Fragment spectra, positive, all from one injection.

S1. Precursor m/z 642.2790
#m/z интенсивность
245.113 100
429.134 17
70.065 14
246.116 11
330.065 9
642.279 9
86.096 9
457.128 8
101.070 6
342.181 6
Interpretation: By mass alone: 101.070 C4H9N2O+, 86.096 C5H12N+, 70.065 C4H8N+. No formula scored well. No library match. Retention time: 640 s.

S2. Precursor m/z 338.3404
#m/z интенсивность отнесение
338.341 100 C22H44NO+ (precursor)
321.314 18 C22H41O+ loss of NH3
83.085 16 C6H11+
97.101 13 C7H13+
95.085 11 C7H11+
69.069 8 C5H9+
114.091 8 C6H12NO+
100.076 8 C5H10NO+
97.065 7 C6H9O+
81.069 7 C6H9+
Interpretation: Ion C22H44NO+, likely [M+H]+ of C22H43NO; structure open. Likely class: Fatty Acyls. Retention time: 1062 s.

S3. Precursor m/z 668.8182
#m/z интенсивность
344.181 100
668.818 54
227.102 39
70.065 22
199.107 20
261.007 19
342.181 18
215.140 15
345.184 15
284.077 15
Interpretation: By mass alone: 70.065 C4H8N+. Possible markers: 70.065 (proline immonium). No formula scored well. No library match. Retention time: 607 s.

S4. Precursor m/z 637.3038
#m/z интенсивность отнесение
637.305 100 C33H51O8P2+ (precursor)
337.024 85 C11H15O8P2+
393.087 60 C15H23O8P2+
581.243 27 C29H43O8P2+ loss of C4H8
147.116 27 C11H15+
525.181 20 C25H35O8P2+
239.047 15 C11H12O4P+
394.090 10
469.118 10 C21H27O8P2+
582.247 9
Interpretation: Ion formula probably C33H51O8P2+. Retention time: 939 s.
Chance of each structure for C33H50O8P2 [M+H]+: CC(C)(C)c1ccc(OP2(=O)OCC3(CO2)COP(=O)(Oc2ccc(C(C)(C)C)cc2C(C)(C)C)OC3)c(C(C)(C)C)c1 0.47; not listed 0.53

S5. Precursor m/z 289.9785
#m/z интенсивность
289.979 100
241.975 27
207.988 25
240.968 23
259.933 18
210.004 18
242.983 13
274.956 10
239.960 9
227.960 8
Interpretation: Likely inorganic or metal-containing ion. Retention time: 593 s.

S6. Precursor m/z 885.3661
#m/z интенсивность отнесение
119.085 100 C9H11+
885.368 77 C53H59O8P2+ (precursor)
91.054 16 C7H7+
689.241 9
120.088 8
649.213 7 C42H34O5P+
377.055 7
767.290 6
807.325 5
455.102 5
Interpretation: Ion formula probably C53H59O8P2+. A better scan would help confirm this. Retention time: 1068 s.
Chance of each structure for C53H58O8P2 [M+H]+: CC(C)(c1ccccc1)c1ccc(OP2(=O)OCC3(CO2)COP(=O)(Oc2ccc(C(C)(C)c4ccccc4)cc2C(C)(C)c2ccccc2)OC3)c(C(C)(C)c2ccccc2)c1 0.36; not listed 0.64

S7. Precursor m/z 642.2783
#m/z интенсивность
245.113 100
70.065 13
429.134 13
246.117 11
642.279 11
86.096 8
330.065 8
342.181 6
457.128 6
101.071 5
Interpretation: By mass alone: 101.071 C4H9N2O+, 86.096 C5H12N+, 70.065 C4H8N+. No formula scored well. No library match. Retention time: 637 s.

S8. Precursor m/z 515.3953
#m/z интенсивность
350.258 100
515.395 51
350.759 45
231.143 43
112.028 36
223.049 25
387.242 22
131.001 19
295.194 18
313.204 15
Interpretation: No formula scored well. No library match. Retention time: 876 s.

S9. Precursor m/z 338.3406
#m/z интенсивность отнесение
338.341 100 C22H44NO+ (precursor)
83.085 21 C6H11+
97.101 20 C7H13+
321.317 18
95.085 11 C7H11+
97.064 8 C6H9O+
81.070 8 C6H9+
93.069 8 C7H9+
111.080 7 C7H11O+
111.117 6 C8H15+
Interpretation: Ion C22H44NO+, likely [M+H]+ of C22H43NO; structure open. Likely class: Fatty Acyls. Retention time: 1075 s.

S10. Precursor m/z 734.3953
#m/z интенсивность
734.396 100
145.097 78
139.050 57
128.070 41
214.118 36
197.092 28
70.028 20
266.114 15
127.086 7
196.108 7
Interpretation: By mass alone: 145.097 C6H13N2O2+, 139.050 C6H7N2O2+, 70.028 C3H4NO+. Tentative formulas, best first: C39H57N3NaO9+ (94% of fragment height). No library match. Retention time: 595 s.

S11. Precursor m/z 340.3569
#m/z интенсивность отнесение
340.357 100 C22H46NO+ (precursor)
88.075 13 C4H10NO+
102.091 11 C5H12NO+
116.106 6
74.059 5 C3H8NO+
Interpretation: [M+H]+ of C22H45NO; a weak lead is Docosanamide, CCCCCCCCCCCCCCCCCCCCCC(N)=O or something close to it. Likely class: Fatty Acyls. Retention time: 1139 s.
Chance of each structure for C22H45NO [M+H]+: Docosanamide, CCCCCCCCCCCCCCCCCCCCCC(N)=O 0.69; amylamine-C17:0, CCCCCCCCCCCCCCCCC(=O)NCCCCC 0.03; not listed 0.28

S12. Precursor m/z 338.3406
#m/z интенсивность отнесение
338.341 100 C22H44NO+ (precursor)
321.315 20 C22H41O+ loss of NH3
83.085 19 C6H11+
97.100 17
95.084 11 C7H11+
303.302 9
114.091 9 C6H12NO+
121.101 9 C9H13+
111.081 9 C7H11O+
81.070 9 C6H9+
Interpretation: Ion C22H44NO+, likely [M+H]+ of C22H43NO; structure open. Likely class: Fatty Acyls. Retention time: 1078 s.

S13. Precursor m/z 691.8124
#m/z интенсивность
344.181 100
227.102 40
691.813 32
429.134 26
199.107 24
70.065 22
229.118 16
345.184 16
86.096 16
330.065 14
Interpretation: By mass alone: 86.096 C5H12N+, 70.065 C4H8N+. Possible markers: 86.096 (leucine or isoleucine immonium), 70.065 (proline immonium). No formula scored well. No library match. Retention time: 657 s.

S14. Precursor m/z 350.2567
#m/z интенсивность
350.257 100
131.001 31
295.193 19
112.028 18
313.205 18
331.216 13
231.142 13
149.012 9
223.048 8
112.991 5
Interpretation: No formula scored well. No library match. Retention time: 877 s.

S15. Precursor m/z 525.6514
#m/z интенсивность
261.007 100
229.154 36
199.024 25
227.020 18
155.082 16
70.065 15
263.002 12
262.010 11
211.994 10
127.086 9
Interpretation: By mass alone: 155.082 C7H11N2O2+, 127.086 C6H11N2O+, 70.065 C4H8N+. Possible markers: 70.065 (proline immonium). No formula scored well. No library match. Retention time: 621 s.

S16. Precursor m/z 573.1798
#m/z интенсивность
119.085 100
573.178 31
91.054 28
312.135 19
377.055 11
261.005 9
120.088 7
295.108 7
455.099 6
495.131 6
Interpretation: By mass alone: 119.085 C9H11+, 91.054 C7H7+. Possible markers: 91.054 (benzyl or tropylium). No formula scored well. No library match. Retention time: 616 s.

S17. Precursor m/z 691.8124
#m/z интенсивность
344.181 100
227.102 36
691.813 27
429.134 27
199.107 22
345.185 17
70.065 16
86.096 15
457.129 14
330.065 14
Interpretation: By mass alone: 86.096 C5H12N+, 70.065 C4H8N+. Possible markers: 86.096 (leucine or isoleucine immonium), 70.065 (proline immonium). No formula scored well. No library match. Retention time: 660 s.

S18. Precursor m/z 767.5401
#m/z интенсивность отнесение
384.273 100 C21H38NO5+
366.263 66 C21H36NO4+
277.216 27 C18H29O2+
348.253 21 C21H34NO3+
385.276 20
90.055 19 C3H8NO2+
367.267 14
121.101 4 C9H13+
278.219 4
349.254 4
Interpretation: Ion formula probably C42H75N2O10+. Retention time: 622 s.

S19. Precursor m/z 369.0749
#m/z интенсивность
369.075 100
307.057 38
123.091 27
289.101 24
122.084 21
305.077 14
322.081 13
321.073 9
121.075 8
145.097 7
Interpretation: Neutral losses: CH4S to 321.073. By mass alone: 145.097 C6H13N2O2+, 123.091 C7H11N2+, 121.075 C7H9N2+. No formula scored well. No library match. Retention time: 596 s.

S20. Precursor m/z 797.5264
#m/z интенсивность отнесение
195.003 100 C3H9NaO6P+
797.527 50 C42H79NaO10P+ (precursor)
603.536 6
176.991 4 C3H7NaO5P+
Interpretation: Ion formula probably C42H79NaO10P+. Retention time: 1088 s.

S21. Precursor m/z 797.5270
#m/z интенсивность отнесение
195.002 100 C3H9NaO6P+
797.526 33 C42H79NaO10P+ (precursor)
176.992 3
95.085 3
Interpretation: Ion formula probably C42H79NaO10P+. Retention time: 1120 s.

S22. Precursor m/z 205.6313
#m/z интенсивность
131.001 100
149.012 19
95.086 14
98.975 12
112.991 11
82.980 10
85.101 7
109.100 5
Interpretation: No formula scored well. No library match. Retention time: 879 s.

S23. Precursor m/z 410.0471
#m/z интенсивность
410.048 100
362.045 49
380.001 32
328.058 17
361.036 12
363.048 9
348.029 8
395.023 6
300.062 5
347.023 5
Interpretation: Probably not a sample metabolite as such: iron adduct ion, FeC17H22O6S+. Retention time: 651 s.

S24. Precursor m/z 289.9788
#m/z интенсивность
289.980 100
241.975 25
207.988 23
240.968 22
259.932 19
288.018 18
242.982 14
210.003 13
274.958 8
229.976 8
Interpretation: Likely inorganic or metal-containing ion. Retention time: 592 s.

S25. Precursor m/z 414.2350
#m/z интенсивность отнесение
414.236 100 C21H33N3NaO4+ (precursor)
119.085 71 C9H11+
396.226 21 C21H31N3NaO3+ loss of H2O
329.170 6
397.229 5
135.079 5 C9H11O+
107.085 4 C8H11+
120.089 4
91.054 2
Interpretation: Ion C21H33N3NaO4+, likely [M+Na]+ of C21H33N3O4; structure open. Another ion of the same compound would help confirm this. Retention time: 646 s.

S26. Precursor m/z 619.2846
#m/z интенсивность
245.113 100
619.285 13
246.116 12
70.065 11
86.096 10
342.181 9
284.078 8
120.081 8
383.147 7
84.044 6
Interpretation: By mass alone: 120.081 C8H10N+, 86.096 C5H12N+, 84.044 C4H6NO+, 70.065 C4H8N+. No formula scored well. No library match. Retention time: 592 s.

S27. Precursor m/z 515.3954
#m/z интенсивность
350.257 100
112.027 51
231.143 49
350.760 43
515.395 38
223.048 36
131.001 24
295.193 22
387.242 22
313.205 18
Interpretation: No formula scored well. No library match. Retention time: 874 s.

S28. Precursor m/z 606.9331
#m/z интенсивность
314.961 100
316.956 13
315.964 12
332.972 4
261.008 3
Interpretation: Likely inorganic or metal-containing ion. Retention time: 637 s.

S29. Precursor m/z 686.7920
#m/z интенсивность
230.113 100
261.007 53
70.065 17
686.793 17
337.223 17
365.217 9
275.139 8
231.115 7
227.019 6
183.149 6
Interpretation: By mass alone: 70.065 C4H8N+. Possible markers: 70.065 (proline immonium). No formula scored well. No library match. Retention time: 593 s.

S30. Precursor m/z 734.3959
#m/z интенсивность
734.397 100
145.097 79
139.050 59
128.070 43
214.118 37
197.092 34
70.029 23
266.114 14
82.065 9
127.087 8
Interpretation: By mass alone: 145.097 C6H13N2O2+, 139.050 C6H7N2O2+, 128.070 C6H10NO2+, 127.087 C6H11N2O+, 82.065 C5H8N+, 70.029 C3H4NO+. No formula scored well. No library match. Retention time: 596 s.

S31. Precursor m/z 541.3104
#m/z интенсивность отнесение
159.076 100 C6H11N2O3+
70.029 90 C3H4NO+
452.263 57 C24H38NO7+ loss of C3H7NO2
141.066 36 C6H9N2O2+
90.055 28 C3H8NO2+
453.268 17
541.311 13 C27H45N2O9+ (precursor)
337.236 8 C20H33O4+
95.086 7 C7H11+
84.044 6 C4H6NO+
Interpretation: Ion formula probably C27H45N2O9+. Retention time: 602 s.

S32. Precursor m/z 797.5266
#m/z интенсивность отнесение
195.003 100 C3H9NaO6P+
797.529 32 C42H79NaO10P+ (precursor)
176.993 4
603.535 4
196.006 4
Interpretation: Ion formula probably C42H79NaO10P+. Retention time: 1089 s.

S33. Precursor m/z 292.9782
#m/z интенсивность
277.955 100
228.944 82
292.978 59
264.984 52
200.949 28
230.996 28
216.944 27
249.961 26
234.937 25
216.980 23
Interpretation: Likely inorganic or metal-containing ion. Retention time: 635 s.

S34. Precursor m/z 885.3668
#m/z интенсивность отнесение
119.085 100 C9H11+
885.368 58 C53H59O8P2+ (precursor)
91.054 17 C7H7+
120.089 8
377.055 7 C14H19O8P2+
689.245 7 C45H38O5P+
807.322 6 C47H53O8P2+ loss of C6H6
649.214 5 C42H34O5P+
767.290 5
455.101 4
Interpretation: Ion formula probably C53H59O8P2+. A better scan would help confirm this. Retention time: 1069 s.
Chance of each structure for C53H58O8P2 [M+H]+: CC(C)(c1ccccc1)c1ccc(OP2(=O)OCC3(CO2)COP(=O)(Oc2ccc(C(C)(C)c4ccccc4)cc2C(C)(C)c2ccccc2)OC3)c(C(C)(C)c2ccccc2)c1 0.36; not listed 0.64

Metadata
Sample origin: Burkholderia
MS platform: impact
Preparation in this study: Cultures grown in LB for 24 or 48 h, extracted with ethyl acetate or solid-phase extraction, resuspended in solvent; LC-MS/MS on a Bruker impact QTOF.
Medium: LB
Extract: solid-phase extraction
Strain: Burkholderia cenocepacia J2315
Treatment: untreated control
Time: 24 h
Dataset: Burkholderia trimethoprim LB
Accession: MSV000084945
